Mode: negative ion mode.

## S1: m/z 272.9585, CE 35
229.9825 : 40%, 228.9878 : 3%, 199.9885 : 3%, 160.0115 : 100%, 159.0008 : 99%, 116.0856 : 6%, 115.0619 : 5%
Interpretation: Likely inorganic or metal-containing ion. A better scan would help confirm this. (p = 0.78). Observed at 4.9 min.

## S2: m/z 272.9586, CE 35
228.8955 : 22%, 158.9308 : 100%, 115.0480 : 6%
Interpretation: Likely inorganic or metal-containing ion. (p = 0.80). Observed at 4.9 min.

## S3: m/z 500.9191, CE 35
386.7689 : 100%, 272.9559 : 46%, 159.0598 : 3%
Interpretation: Likely inorganic or metal-containing ion. A better scan would help confirm this. (p = 0.78). Observed at 4.9 min.

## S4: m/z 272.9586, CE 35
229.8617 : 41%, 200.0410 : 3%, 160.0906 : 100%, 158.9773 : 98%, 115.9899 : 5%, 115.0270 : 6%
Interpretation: Likely inorganic or metal-containing ion. A better scan would help confirm this. (p = 0.78). Observed at 4.9 min.

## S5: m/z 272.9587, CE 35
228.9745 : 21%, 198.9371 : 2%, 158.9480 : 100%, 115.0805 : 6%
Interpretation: Likely inorganic or metal-containing ion. (p = 0.65). Observed at 4.9 min.

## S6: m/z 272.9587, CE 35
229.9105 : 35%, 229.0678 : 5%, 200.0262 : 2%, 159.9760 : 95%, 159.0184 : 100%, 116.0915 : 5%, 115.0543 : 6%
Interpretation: Likely inorganic or metal-containing ion. A better scan would help confirm this. (p = 0.78). Observed at 5.0 min.

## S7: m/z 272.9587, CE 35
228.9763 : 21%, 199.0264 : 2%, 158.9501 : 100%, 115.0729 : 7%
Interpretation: Likely inorganic or metal-containing ion. (p = 0.65). Observed at 5.0 min.

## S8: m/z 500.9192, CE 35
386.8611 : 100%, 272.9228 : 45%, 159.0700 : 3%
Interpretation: Likely inorganic or metal-containing ion. A better scan would help confirm this. (p = 0.78). Observed at 5.0 min.

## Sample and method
Listed for the study as a whole: Jatropha curcas, blank sample
MS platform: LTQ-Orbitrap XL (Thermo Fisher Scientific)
This injection: tissue: fruit; isolate: KDRI2022_SE15_JC0002; organism: Jatropha curcas; dev stage: stage 2
Title: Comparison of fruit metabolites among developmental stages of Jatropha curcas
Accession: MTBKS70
